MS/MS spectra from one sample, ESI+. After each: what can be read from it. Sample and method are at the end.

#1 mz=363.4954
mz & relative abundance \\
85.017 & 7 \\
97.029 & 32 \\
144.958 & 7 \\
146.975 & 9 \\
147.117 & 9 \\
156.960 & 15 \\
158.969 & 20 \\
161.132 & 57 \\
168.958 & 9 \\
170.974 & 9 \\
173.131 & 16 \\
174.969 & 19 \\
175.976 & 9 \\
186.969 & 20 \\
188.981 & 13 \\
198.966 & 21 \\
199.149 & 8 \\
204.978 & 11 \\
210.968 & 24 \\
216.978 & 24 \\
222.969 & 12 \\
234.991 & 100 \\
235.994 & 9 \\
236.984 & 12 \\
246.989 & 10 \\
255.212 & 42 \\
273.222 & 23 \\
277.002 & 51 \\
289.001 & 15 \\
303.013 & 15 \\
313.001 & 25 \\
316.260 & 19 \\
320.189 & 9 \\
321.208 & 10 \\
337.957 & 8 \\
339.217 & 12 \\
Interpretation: By mass alone: 161.132 C12H17+, 147.117 C11H15+. No formula scored well. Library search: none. It comes off at 3.2 min.

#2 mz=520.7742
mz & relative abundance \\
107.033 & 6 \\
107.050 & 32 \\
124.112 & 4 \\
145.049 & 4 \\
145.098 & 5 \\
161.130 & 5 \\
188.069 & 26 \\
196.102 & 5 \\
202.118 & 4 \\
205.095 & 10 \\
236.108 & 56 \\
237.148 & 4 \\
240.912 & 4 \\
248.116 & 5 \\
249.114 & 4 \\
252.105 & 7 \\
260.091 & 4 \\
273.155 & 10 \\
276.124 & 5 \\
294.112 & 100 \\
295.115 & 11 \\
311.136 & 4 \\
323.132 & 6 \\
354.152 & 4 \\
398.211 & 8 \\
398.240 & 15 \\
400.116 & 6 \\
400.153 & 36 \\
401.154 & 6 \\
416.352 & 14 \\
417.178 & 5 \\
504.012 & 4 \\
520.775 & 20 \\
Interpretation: By mass alone: 107.050 C7H7O+, 107.033 C3H7O4+. No formula scored well. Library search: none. It comes off at 3.5 min.

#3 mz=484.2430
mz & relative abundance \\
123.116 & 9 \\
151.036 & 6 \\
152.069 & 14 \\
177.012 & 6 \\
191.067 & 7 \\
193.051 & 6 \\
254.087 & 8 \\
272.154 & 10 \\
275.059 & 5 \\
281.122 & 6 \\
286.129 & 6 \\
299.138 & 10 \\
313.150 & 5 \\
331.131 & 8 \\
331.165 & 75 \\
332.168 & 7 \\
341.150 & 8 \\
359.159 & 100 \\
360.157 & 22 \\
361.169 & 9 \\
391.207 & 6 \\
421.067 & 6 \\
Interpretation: Ion C26H34N3O6+, likely [M+H]+ of C26H33N3O6; structure open. It comes off at 3.9 min.

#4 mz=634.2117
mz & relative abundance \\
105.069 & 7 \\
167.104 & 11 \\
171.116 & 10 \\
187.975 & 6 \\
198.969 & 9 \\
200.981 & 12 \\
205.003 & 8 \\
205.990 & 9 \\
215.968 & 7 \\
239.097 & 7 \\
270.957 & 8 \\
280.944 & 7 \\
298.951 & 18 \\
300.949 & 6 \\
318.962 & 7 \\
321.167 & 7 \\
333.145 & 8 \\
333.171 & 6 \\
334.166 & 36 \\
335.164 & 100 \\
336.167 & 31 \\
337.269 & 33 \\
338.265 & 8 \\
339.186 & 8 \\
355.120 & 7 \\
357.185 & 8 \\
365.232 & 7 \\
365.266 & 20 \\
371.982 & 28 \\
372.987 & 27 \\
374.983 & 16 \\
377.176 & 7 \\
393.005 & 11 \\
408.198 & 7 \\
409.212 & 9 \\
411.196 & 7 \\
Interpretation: By mass alone: 171.116 C13H15+, 105.069 C8H9+. No formula scored well. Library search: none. It comes off at 7.0 min.

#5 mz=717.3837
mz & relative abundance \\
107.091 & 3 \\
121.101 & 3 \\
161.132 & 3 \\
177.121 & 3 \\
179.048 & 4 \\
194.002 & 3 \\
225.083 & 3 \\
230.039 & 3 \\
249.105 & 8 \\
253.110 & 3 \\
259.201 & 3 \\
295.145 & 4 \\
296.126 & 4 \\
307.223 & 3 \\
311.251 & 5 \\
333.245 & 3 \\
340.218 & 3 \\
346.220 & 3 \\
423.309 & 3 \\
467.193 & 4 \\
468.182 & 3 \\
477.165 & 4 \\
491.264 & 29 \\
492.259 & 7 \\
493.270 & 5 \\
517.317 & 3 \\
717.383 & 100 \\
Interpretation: By mass alone: 161.132 C12H17+, 121.101 C9H13+. No formula scored well. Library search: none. It comes off at 8.2 min.

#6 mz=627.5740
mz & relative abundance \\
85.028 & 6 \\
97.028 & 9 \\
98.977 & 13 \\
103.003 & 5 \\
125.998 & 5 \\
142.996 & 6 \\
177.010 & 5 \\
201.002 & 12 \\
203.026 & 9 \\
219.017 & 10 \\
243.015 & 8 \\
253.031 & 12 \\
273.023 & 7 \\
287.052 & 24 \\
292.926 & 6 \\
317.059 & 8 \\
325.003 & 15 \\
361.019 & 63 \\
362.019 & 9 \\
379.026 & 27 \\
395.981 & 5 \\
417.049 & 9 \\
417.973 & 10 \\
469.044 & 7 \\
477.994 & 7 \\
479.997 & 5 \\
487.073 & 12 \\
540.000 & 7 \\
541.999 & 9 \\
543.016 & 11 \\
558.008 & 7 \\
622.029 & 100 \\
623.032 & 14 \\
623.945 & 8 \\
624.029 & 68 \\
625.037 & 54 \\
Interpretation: By mass alone: 103.003 C3H3O4+, 85.028 C4H5O2+. No formula scored well. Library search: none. It comes off at 2.1 min.

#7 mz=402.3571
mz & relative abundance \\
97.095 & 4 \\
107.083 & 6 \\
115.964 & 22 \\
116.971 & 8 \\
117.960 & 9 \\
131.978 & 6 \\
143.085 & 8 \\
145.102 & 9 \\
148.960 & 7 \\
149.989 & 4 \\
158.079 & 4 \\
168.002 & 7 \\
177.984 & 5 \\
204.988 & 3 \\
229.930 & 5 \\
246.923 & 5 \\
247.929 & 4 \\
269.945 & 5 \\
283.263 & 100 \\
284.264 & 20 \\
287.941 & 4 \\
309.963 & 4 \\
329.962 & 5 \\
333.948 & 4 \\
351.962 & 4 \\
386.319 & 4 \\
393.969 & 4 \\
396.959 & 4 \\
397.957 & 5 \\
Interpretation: Tentative composition C23H48NO4+. It comes off at 7.4 min.

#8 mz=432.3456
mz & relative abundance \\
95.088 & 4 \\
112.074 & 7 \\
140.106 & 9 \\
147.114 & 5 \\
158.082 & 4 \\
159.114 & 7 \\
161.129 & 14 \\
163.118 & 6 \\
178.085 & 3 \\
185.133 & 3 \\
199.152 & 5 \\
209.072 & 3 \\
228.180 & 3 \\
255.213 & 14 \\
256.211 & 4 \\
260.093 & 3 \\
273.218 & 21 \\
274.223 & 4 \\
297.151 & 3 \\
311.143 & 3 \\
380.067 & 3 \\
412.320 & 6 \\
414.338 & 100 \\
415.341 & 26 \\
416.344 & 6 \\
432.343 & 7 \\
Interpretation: The ion is C27H46NO3+. A better scan would help confirm this. It comes off at 4.5 min.

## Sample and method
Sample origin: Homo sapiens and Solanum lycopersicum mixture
Mass spectrometer: maXis
Preparation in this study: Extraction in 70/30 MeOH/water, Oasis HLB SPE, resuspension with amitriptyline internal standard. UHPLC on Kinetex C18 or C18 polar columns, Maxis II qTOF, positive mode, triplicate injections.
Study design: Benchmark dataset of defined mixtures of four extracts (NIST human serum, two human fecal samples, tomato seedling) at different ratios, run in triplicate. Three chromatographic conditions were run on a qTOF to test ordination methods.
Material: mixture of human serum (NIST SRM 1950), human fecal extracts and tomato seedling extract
Extract: 70/30 methanol/water, SPE Oasis HLB
Serum percent: 0
Title: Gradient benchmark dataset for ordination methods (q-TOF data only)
